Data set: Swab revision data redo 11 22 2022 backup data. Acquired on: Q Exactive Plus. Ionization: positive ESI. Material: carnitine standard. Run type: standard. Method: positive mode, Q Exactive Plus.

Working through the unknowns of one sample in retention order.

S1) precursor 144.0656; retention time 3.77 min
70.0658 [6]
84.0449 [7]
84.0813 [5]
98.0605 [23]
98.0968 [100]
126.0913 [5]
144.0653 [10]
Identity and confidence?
C6H10NO3+; most likely C6H9NO3 as [M+H]+. No structure assigned. Much of the strong signal is not assigned to this ion.

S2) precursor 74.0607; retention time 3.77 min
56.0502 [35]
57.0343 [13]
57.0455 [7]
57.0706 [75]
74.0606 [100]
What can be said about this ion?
Tentative composition C3H8NO+.

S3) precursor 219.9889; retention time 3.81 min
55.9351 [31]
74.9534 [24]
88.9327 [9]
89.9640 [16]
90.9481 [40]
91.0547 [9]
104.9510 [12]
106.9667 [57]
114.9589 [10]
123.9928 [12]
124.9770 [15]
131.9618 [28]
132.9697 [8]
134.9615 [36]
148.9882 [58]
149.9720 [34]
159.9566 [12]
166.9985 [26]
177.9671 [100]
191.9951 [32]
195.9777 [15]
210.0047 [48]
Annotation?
Likely inorganic or metal-containing ion.

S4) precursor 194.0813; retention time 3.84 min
76.0399 [48] "C2H6NO2+"
82.9338 [5]
91.0547 [100] "C7H7+"
105.0339 [49] "C7H5O+ (loss of C3H7NO2)"
124.0429 [5]
135.0443 [6] "C8H7O2+ (loss of C2H5NO)"
140.0818 [6]
141.9705 [7]
152.9324 [4]
170.9431 [4]
170.9729 [8]
194.0797 [7] "C10H12NO3+ precursor"
Annotation?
Tentatively Phenylacetylglycine, O=C(O)CNC(=O)Cc1ccccc1 or a related isomer (C10H11NO3, [M+H]+).
Structure candidates for C10H11NO3 [M+H]+, most likely first: Phenylacetylglycine, O=C(O)CNC(=O)Cc1ccccc1 0.36; something else 0.64

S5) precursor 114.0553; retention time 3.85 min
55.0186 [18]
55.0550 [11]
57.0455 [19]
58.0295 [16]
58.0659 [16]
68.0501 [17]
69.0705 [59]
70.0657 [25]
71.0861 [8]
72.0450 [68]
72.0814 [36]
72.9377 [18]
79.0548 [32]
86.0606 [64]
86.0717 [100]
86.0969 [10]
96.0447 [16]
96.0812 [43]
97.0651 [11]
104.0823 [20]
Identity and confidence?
C5H8NO2+; most likely C5H7NO2 as [M+H]+. No structure assigned.

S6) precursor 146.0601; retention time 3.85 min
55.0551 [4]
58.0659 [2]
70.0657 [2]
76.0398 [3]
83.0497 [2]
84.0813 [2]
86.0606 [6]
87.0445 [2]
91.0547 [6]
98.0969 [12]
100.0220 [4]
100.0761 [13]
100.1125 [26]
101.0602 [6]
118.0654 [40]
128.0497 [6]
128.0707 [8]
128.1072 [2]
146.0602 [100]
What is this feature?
The ion is C9H8NO+.

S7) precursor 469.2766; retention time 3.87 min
55.0551 [2] "C4H7+"
69.0705 [13] "C5H9+"
70.9321 [3]
73.0655 [2] "C4H9O+"
85.0401 [2] "C3H5N2O+"
85.0512 [2]
96.0812 [33] "C6H10N+"
113.1074 [4] "C6H13N2+"
114.0914 [2] "C6H12NO+"
115.0753 [2] "C6H11O2+"
138.1024 [2] "C7H12N3+"
139.0866 [4] "C7H11N2O+"
164.0820 [2] "C8H10N3O+"
252.1705 [2] "C13H22N3O2+"
293.9973 [1]
313.1844 [2] "C9H25N6O6+"
337.2006 [2]
355.2094 [2] "C15H27N6O4+"
391.1286 [1]
422.8066 [1]
451.2653 [9] "C21H35N6O5+ (loss of H2O)"
469.2768 [100] "C21H37N6O6+ precursor"
Annotation?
C21H37N6O6+; most likely C21H36N6O6 as [M+H]+. No structure assigned.
Structure candidates for C21H36N6O6 [M+H]+, most likely first: O=C(O)CCCCCNc1nc(NCCCCCC(=O)O)nc(NCCCCCC(=O)O)n1 0.45; O=COCCCCCNc1nc(NCCCCCC(=O)O)nc(NCCCCCC(=O)O)n1 0.04; something else 0.51

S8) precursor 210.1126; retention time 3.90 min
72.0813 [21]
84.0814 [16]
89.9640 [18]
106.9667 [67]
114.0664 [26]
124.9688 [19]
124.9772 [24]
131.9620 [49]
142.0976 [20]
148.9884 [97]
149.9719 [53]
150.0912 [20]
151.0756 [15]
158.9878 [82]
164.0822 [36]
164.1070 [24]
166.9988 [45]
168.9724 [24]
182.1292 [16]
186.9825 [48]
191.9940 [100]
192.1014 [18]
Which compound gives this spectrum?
The ion is C11H16NO3+. Much of the strong signal is not assigned to this ion.

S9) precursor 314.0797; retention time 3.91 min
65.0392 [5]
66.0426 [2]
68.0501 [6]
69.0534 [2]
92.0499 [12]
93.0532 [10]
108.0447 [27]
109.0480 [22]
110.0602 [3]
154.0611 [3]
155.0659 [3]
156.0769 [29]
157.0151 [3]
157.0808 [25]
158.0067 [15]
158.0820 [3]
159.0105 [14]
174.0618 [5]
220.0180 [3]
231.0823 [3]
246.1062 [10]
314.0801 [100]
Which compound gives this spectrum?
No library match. Formula: undetermined. By mass alone: 156.0769 C6H10N3O2+, 154.0611 C6H8N3O2+, 110.0602 C6H8NO+, 108.0447 C6H6NO+, 92.0499 C6H6N+, 68.0501 C4H6N+, 65.0392 C5H5+.

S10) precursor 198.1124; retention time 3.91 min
55.0549 [23] "C4H7+"
58.0658 [24] "C3H8N+"
69.0704 [20] "C5H9+"
70.0657 [25] "C4H8N+"
81.0704 [23] "C6H9+"
84.0450 [23] "C4H6NO+"
84.0811 [27] "C5H10N+"
86.0603 [27] "C4H8NO+"
86.0968 [24] "C5H12N+"
95.0860 [25] "C7H11+"
96.0811 [28] "C6H10N+"
98.0604 [20] "C5H8NO+"
98.0969 [56] "C6H12N+"
110.0602 [24] "C6H8NO+ (loss of C4H8O2)"
138.0550 [23] "C7H8NO2+ (loss of C3H8O)"
138.0914 [43] "C8H12NO+ (loss of C2H4O2)"
152.0819 [53]
152.1069 [100] "C9H14NO+ (loss of CH2O2)"
155.0708 [28] "C8H11O3+ (loss of C2H5N)"
180.1011 [89]
181.0970 [28]
198.1102 [80]
Best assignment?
C10H16NO3+; most likely C10H15NO3 as [M+H]+. No structure assigned.

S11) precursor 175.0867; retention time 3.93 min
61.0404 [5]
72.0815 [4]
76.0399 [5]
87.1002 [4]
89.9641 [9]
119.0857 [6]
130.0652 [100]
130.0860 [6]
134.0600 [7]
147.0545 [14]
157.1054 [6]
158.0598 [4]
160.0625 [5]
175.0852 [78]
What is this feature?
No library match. Formula candidates: C10H11N2O+, score 0.73. Top candidate: [M+H]+ of C10H10N2O. Assuming C10H11N2O+: main product ions: 158.0598 C10H8NO+, 134.0600 C8H8NO+, 130.0652 C9H8N+, 119.0857 C9H11+. Losses from the precursor: CH3NO to 130.0652.

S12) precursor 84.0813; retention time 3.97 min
56.0503 [38] "C3H6N+ (loss of C2H4)"
69.0579 [4]
82.0656 [3]
84.0813 [100] "C5H10N+ precursor"
Identity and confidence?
C5H10N+; most likely C5H9N as [M+H]+. No structure assigned.
Structure candidates for C5H9N [M+H]+, most likely first: Pentanenitrile, CCCCC#N 0.13; N-ethylcyclopropen-1-amine, CCNC1=CC1 0.04; something else 0.83

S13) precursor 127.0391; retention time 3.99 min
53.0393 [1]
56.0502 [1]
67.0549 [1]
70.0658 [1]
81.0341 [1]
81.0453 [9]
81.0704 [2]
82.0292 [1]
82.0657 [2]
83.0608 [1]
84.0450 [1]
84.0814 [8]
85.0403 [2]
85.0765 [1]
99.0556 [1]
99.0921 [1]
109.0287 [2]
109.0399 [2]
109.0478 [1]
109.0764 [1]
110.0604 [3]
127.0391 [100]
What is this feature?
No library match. Formula: undetermined. Losses from the precursor: H2O to 109.0287, CH2O2 to 81.0341, C2H2O3 to 53.0393. By mass alone: 109.0287 C6H5O2+, 85.0403 C3H5N2O+, 82.0292 C4H4NO+, 81.0453 C4H5N2+, 81.0341 C5H5O+, 67.0549 C5H7+, 53.0393 C4H5+.

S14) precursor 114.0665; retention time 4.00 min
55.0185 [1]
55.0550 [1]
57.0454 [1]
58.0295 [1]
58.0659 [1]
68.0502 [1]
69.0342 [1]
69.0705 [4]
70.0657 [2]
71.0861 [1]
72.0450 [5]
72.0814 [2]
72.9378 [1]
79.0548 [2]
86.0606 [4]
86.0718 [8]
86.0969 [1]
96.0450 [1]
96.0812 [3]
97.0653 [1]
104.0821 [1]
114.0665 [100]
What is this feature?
The ion is C4H8N3O+. This scan alone may not settle the call.

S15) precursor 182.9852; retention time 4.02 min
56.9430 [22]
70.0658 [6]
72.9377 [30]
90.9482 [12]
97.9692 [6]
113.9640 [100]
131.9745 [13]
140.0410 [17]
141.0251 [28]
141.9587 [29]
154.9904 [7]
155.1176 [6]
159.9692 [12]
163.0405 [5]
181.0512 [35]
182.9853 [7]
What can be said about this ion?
Reads as iron adduct ion (FeC5H7N2O2+).

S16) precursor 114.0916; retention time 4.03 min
55.0185 [2] "C3H3O+ (loss of C3H9N)"
55.0550 [1] "C4H7+ (loss of C2H5NO)"
57.0455 [2]
58.0295 [2] "C2H4NO+ (loss of C4H8)"
58.0659 [2] "C3H8N+ (loss of C3H4O)"
68.0501 [2] "C4H6N+ (loss of C2H6O)"
69.0341 [1] "C4H5O+ (loss of C2H7N)"
69.0705 [7] "C5H9+ (loss of CH3NO)"
70.0658 [3] "C4H8N+ (loss of C2H4O)"
71.0861 [1] "C5H11+ (loss of HNCO)"
72.0450 [8] "C3H6NO+ (loss of C3H6)"
72.0813 [4] "C4H10N+ (loss of C2H2O)"
72.9378 [2]
79.0549 [3] "C6H7+ (loss of H2O + NH3)"
86.0606 [8] "C4H8NO+ (loss of C2H4)"
86.0718 [12]
86.0972 [1] "C5H12N+ (loss of CO)"
96.0449 [1]
96.0812 [5] "C6H10N+ (loss of H2O)"
97.0651 [2] "C6H9O+ (loss of NH3)"
104.0822 [2]
114.0916 [100] "C6H12NO+ precursor"
Identity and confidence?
The ion is C6H12NO+.
Structure candidates for C6H11NO [M+H]+, most likely first: 2,3,4,5-tetrahydro-1H-azepin-7-ol, OC1=CCCCCN1 0.05; 2-iminohexanal, CCCCC(=N)C=O 0.05; something else 0.90

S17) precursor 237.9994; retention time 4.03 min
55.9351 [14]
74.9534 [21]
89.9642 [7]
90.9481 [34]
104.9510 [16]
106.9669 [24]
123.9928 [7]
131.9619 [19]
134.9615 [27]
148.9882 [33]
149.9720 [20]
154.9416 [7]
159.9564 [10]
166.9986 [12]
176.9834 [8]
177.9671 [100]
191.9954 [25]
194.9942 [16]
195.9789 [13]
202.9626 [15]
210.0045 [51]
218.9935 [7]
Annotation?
Likely inorganic or metal-containing ion.

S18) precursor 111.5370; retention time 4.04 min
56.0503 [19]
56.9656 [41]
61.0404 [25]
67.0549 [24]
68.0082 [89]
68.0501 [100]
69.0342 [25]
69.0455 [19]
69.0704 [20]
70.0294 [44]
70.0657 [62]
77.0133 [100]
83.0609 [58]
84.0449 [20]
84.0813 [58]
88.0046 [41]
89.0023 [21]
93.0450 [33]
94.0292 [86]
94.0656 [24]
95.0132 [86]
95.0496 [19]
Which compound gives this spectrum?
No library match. Formula: undetermined.

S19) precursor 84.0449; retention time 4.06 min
56.0503 [19] "C3H6N+ (loss of CO)"
69.0580 [2]
82.0658 [1]
84.0449 [100] "C4H6NO+ precursor"
Identity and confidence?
C4H6NO+; most likely C4H5NO as [M+H]+. No structure assigned.

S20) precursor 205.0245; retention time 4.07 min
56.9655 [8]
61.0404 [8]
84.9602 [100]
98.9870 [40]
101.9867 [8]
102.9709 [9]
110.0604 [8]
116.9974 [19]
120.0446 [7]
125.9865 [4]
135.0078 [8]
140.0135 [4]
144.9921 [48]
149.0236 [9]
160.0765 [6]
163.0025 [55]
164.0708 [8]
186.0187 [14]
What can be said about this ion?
Reads as calcium adduct ion (CaC3H9N4O4+).

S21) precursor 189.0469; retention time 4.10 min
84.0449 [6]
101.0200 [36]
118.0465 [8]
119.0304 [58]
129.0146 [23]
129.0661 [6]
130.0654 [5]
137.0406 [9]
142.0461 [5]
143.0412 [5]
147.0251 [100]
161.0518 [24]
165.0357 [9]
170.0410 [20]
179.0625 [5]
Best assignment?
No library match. Formula: undetermined. Losses from the precursor: CO to 161.0518. By mass alone: 130.0654 C9H8N+.

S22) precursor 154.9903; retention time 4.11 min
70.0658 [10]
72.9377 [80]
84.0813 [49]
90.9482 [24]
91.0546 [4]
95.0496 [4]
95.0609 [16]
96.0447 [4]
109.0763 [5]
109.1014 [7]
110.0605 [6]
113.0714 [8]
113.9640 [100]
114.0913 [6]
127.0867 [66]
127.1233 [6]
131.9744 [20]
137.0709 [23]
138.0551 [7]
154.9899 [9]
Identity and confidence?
Reads as iron adduct ion (FeC4H7N2O+).
